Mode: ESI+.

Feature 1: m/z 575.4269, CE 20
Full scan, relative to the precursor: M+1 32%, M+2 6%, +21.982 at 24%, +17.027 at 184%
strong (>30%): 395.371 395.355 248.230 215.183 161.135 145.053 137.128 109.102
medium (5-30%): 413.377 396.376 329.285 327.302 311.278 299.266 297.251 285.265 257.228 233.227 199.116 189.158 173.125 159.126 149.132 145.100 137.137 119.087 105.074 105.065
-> Tentative composition C35H59O6+. Another ion of the same compound would help confirm this. Some main peaks are unassigned, so the spectrum may be mixed. RT = 189 s

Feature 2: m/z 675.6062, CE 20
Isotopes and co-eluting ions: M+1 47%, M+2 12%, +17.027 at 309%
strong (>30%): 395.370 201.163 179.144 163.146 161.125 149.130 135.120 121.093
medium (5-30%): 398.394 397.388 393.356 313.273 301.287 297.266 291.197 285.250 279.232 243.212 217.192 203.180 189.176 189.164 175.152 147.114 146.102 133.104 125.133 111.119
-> Ion formula C47H79O2+; adduct and structure open. Another ion of the same compound would help confirm this. Some main peaks are unassigned, so the spectrum may be mixed. RT = 537 s

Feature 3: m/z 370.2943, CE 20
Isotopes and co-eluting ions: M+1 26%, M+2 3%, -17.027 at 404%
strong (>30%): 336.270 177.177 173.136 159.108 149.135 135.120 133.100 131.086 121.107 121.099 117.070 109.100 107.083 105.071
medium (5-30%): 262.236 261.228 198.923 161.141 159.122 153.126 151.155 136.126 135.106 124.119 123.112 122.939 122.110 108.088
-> Tentative composition C21H40NO4+. Some main peaks are unassigned, so the spectrum may be mixed. RT = 121 s

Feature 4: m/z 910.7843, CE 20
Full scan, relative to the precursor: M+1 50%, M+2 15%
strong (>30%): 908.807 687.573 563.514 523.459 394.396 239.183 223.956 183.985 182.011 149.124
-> Tentative composition C58H104NO6+. RT = 461 s

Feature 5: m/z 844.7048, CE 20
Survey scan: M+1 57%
strong (>30%): 409.382 [C30H49+] 401.291 [C22H41O6+]
medium (5-30%): 715.659 [C47H87O4+] 659.599 [C43H79O4+] 410.385 402.301 [C25H40NO3+] 402.280 [C28H36NO+] 384.266 383.291 [C26H39O2+] 383.257 [C25H35O3+] 327.305 [C24H39+] 313.289 [C23H37+] 257.253 257.224 [C19H29+] 255.211 [C19H27+] 240.243 239.234 [C16H31O+] 229.191 203.184 163.151 161.137 127.040 [C6H7O3+]
weak (<5%): 844.715 716.640 361.168 325.299 146.054 109.100 [C8H13+]
-> Likely formula C52H90O7 ([M+NH4]+, ion C52H94NO7+). (p = 0.75). RT = 369 s.
Candidates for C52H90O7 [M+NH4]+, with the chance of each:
- CCCCCCCCCCCCCCCCC(=O)OCC1OC(OC2CCC3(C)C(=CCC4C3CCC3(C)C(C(C)C=CC(CC)C(C)C)CCC43)C2)C(O)C(O)C1O, p=7%
- CCCCCCCCCCCCCCCCCC(=O)OCC1OC(OC2CCC3(C)C(=CCC4C3CCC3(C)C(C(C)C=CC(C)C(C)C)CCC43)C2)C(O)C(O)C1O, p=6%
- something else, p=87%

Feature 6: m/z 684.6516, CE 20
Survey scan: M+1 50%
strong (>30%): 666.644 [C42H84NO4+ loss of H2O] 282.276 [C18H36NO+]
medium (5-30%): 684.648 [C42H86NO5+ precursor] 668.655 667.675 667.649 667.618 [C42H83O5+ loss of NH3] 648.630 [C42H82NO3+ loss of 2 H2O] 630.604 [C38H80NO5+ loss of C4H6] 318.301 [C18H40NO3+] 300.290 [C18H38NO2+] 283.285 283.271 270.278 [C17H36NO+] 265.258 264.268 [C18H34N+] 109.104
weak (<5%): 667.529 650.635 649.632 631.640 384.377 301.280 284.278 265.245 252.265 247.229 208.771
-> Likely formula C42H85NO5 ([M+H]+, ion C42H86NO5+). Likely class: Sphingolipids. (p = 0.96). RT = 353 s

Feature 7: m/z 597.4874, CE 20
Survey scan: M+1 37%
strong (>30%): 597.488 [C37H66NaO4+ precursor]
medium (5-30%): 586.855 318.239 149.129 135.121 133.100 123.112 121.100 109.102 [C8H13+] 107.087 [C8H11+] 105.067
weak (<5%): 543.480 359.295 331.327 317.241 262.229 251.187 226.175 225.163 199.140 195.175 [C13H23O+] 195.153 145.097 132.089 127.110 119.091 117.072 [C9H9+] 109.107
-> Tentative composition C37H66NaO4+. Another ion of the same compound would help confirm this. (p = 0.74). RT = 221 s

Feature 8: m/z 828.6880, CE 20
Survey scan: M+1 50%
strong (>30%): 667.648 666.657 [C46H84NO+] 666.631 648.626 [C42H82NO3+] 263.258 262.254 [C18H32N+]
medium (5-30%): 810.682 [C48H92NO8+ loss of H2O] 809.681 809.638 808.662 668.653 649.641 647.614 [C46H79O+] 646.624 [C46H80N+] 631.628 630.597 629.617 [C43H81O2+] 628.609 617.607 [C45H77+] 368.384 316.289 299.277 [C22H35+] 280.276 280.263 [C18H34NO+] 263.239 [C18H31O+] 262.233 258.317 184.076 [C12H10NO+]
-> Likely the lipid HexCer 42:1;O3 (C48H93NO9, [M+H]+). (p = 0.87). RT = 325 s

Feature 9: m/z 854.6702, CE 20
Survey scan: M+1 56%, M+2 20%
strong (>30%): 714.645 713.646 [C47H85O4+]
medium (5-30%): 854.660 [C49H93NO8P+ precursor] 715.659
weak (<5%): 716.672 716.639 714.174 713.798 713.763 713.583 [C42H82O6P+] 671.628 482.029 470.923 414.931 369.236 335.239 319.267 305.267 304.271 184.078 147.113 121.104 109.099 108.085 105.072
-> Tentative composition C49H93NO8P+. (p = 0.88). RT = 377 s

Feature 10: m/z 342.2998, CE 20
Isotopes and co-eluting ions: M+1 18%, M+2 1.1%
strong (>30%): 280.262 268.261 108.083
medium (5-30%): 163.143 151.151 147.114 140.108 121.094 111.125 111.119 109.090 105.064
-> Tentative composition C20H40NO3+. A better scan would help confirm this. Some main peaks are unassigned, so the spectrum may be mixed. RT = 102 s

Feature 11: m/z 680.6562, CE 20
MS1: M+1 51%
strong (>30%): 663.641 662.647 [C43H84NO3+ loss of H2O] 262.254 [C18H32N+]
medium (5-30%): 680.647 664.668 664.594 645.622 [C43H81O3+ loss of H2O + NH3] 644.627 382.400 [C25H52NO+] 298.273 [C18H36NO2+] 281.264 280.266 [C18H34NO+] 263.235 [C18H31O+] 262.850 262.237 [C14H32NO3+] 246.239 245.222 128.107 [C7H14NO+] 119.088
weak (<5%): 644.660 493.197 383.412 382.432 299.289 235.219 182.199 147.124 107.081
-> A weak lead: Cer 43:1;O3, C43H85NO4, [M+H]+. (p = 0.59). RT = 373 s

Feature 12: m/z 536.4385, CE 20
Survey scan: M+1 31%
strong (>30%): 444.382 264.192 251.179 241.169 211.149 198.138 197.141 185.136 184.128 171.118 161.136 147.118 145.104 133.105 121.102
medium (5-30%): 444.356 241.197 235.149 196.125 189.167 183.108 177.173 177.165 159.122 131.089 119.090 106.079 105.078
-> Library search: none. No formula scored well. Small ions: 121.102 C9H13+. RT = 465 s

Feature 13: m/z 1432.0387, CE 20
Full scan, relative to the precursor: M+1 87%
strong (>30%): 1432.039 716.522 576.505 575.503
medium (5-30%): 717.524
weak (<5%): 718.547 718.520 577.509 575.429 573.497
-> Ion formula C78H149N2O16P2+; adduct and structure open. Another ion of the same compound would help confirm this. Some main peaks are unassigned, so the spectrum may be mixed. RT = 253 s

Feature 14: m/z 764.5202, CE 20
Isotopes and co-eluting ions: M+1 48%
strong (>30%): 184.073 [C5H15NO4P+]
weak (<5%): 762.507 595.477 217.074 185.078 185.062
-> Ion formula C43H75NO8P+; adduct and structure open. Likely class: Glycerophospholipids. A better scan would help confirm this. (p = 0.94). RT = 209 s

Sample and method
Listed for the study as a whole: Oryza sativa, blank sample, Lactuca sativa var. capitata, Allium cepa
Instrument: Waters Xevo G2 Q-Tof
This injection: tissue: fruit storage parenchyma(fruit flesh); organism: Cucumis sativus
Dataset: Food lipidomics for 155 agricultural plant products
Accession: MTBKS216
